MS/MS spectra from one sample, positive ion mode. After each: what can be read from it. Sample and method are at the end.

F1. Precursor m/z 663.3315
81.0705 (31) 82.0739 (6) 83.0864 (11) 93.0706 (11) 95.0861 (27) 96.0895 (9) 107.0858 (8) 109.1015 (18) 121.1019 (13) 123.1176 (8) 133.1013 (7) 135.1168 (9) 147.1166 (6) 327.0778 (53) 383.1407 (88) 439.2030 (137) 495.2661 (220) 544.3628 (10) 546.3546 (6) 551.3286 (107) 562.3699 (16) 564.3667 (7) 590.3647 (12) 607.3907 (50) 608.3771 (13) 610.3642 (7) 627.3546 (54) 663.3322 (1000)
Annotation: Small ions: 109.1015 C8H13+, 95.0861 C7H11+, 81.0705 C6H9+. No formula scored well. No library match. RT 12.4 min.

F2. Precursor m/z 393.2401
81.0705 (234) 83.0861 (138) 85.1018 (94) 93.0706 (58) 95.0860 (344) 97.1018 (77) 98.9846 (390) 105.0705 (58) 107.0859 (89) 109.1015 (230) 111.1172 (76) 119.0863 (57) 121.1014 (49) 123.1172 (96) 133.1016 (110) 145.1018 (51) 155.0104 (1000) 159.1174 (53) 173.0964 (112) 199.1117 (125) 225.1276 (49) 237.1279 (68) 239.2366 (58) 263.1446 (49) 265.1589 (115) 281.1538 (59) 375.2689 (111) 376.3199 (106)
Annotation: Best ion formula, uncertain: C19H38O6P+. RT 11.0 min.
Assigned peaks: 81.0705 = C6H9+; 83.0861 = C6H11+; 85.1018 = C6H13+; 93.0706 = C7H9+; 95.0860 = C7H11+; 97.1018 = C7H13+; 98.9846 = H4O4P+; 105.0705 = C8H9+; 107.0859 = C8H11+; 109.1015 = C8H13+; 111.1172 = C8H15+; 119.0863 = C9H11+; 123.1172 = C9H15+; 155.0104 = C3H8O5P+; 159.1174 = C12H15+; 173.0964 = C12H13O+; 199.1117 = C14H15O+ loss of C5H23O5P; 239.2366 = C16H31O+ loss of C3H7O5P
Candidates for C19H37O6P [M+H]+, with the chance of each: CPA(16:0/0:0), CCCCCCCCCCCCCCCC(=O)OCC1COP(=O)(O)O1: 0.30; not listed: 0.70

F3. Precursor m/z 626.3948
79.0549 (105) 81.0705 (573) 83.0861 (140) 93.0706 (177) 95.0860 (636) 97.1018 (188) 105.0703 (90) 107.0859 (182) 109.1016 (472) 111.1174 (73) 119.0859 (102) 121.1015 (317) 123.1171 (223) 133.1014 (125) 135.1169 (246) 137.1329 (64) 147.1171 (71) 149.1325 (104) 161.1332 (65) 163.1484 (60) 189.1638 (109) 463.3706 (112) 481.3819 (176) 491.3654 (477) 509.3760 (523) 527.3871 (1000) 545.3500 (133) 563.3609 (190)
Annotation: Small ions: 163.1484 C12H19+, 161.1332 C12H17+, 149.1325 C11H17+, 147.1171 C11H15+, 137.1329 C10H17+, 135.1169 C10H15+, 123.1171 C9H15+, 119.0859 C9H11+, 111.1174 C8H15+, 109.1016 C8H13+, 107.0859 C8H11+, 105.0703 C8H9+, 97.1018 C7H13+, 95.0860 C7H11+, 93.0706 C7H9+, 83.0861 C6H11+, 81.0705 C6H9+. Tentative formulas, best first: C39H52N3O4+ (score 0.30, explains 89%). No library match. RT 11.4 min.

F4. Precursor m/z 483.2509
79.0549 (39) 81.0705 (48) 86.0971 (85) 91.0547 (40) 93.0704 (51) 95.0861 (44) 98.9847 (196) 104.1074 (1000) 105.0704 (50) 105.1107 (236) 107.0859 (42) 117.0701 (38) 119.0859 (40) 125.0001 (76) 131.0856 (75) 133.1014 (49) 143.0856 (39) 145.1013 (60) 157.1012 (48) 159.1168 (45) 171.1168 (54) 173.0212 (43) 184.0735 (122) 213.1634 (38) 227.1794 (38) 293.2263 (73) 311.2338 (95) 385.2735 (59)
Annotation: The ion is C25H40O7P+. Another ion of the same compound would help confirm this. Some main peaks are unassigned, so the spectrum may be mixed. RT 10.5 min.

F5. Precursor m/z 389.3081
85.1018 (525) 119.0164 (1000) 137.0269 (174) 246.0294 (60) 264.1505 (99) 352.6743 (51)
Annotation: Small ions: 85.1018 C6H13+. Tentative formulas, best first: C22H45O3S+ (score 0.28, explains 73%). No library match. RT 12.4 min.

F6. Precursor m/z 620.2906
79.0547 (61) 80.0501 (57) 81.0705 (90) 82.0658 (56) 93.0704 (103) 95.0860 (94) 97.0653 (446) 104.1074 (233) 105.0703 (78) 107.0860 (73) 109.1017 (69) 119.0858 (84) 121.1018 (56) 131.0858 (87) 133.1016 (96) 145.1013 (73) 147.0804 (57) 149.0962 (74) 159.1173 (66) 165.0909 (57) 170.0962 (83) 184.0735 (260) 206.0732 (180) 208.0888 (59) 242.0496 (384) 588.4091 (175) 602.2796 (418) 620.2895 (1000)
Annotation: Small ions: 159.1173 C12H15+, 149.0962 C10H13O+, 131.0858 C10H11+, 119.0858 C9H11+, 109.1017 C8H13+, 107.0860 C8H11+, 105.0703 C8H9+, 104.1074 C5H14NO+, 97.0653 C6H9O+, 95.0860 C7H11+, 93.0704 C7H9+, 82.0658 C5H8N+, 81.0705 C6H9+, 80.0501 C5H6N+, 79.0547 C6H7+. Commonly read as 104.1074 (choline), though other structures fit. No formula scored well. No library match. RT 10.7 min.

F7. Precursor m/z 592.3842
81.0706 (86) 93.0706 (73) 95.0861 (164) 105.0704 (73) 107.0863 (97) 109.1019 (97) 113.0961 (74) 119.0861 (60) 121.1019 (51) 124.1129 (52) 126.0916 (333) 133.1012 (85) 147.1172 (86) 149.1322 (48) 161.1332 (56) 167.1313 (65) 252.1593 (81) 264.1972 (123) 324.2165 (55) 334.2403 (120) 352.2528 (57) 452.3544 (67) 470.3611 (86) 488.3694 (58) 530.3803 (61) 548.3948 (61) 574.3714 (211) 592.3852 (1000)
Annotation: Best ion formula, uncertain: C33H54NO8+. RT 11.7 min.
Assigned peaks: 81.0706 = C6H9+; 93.0706 = C7H9+; 95.0861 = C7H11+; 105.0704 = C8H9+; 107.0863 = C8H11+; 109.1019 = C8H13+; 113.0961 = C7H13O+; 119.0861 = C9H11+; 124.1129 = C8H14N+; 126.0916 = C7H12NO+; 147.1172 = C11H15+; 149.1322 = C11H17+; 161.1332 = C12H17+; 252.1593 = C14H22NO3+; 264.1972 = C16H26NO2+; 452.3544 = C30H46NO2+ loss of C3H8O6; 548.3948 = C32H54NO6+ loss of CO2; 592.3852 = C33H54NO8+ precursor

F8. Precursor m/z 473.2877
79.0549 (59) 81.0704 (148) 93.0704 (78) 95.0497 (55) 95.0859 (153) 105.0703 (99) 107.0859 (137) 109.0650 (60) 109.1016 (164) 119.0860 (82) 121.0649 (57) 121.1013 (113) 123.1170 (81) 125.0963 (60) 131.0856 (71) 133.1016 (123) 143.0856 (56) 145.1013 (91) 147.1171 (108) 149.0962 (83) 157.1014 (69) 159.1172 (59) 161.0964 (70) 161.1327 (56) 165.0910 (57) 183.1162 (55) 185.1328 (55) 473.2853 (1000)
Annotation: Small ions: 161.1327 C12H17+, 159.1172 C12H15+, 149.0962 C10H13O+, 147.1171 C11H15+, 143.0856 C11H11+, 131.0856 C10H11+, 125.0963 C8H13O+, 123.1170 C9H15+, 121.0649 C8H9O+, 119.0860 C9H11+, 109.1016 C8H13+, 109.0650 C7H9O+, 107.0859 C8H11+, 105.0703 C8H9+, 95.0859 C7H11+, 95.0497 C6H7O+, 93.0704 C7H9+, 81.0704 C6H9+. Tentative formulas, best first: C26H42NaO6+ (score 0.13, explains 96%). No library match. RT 10.8 min.

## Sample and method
Source given for the study: environmental samples
MS platform: Q Exactive
Study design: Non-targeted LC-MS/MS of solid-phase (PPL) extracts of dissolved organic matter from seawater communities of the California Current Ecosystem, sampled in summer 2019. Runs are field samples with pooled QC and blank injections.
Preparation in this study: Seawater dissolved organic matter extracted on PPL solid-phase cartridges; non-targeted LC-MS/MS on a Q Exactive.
This injection: material: seawater dissolved organic matter, PPL extract; extract: PPL solid-phase extraction; setting: California Current Ecosystem, summer 2019
Study: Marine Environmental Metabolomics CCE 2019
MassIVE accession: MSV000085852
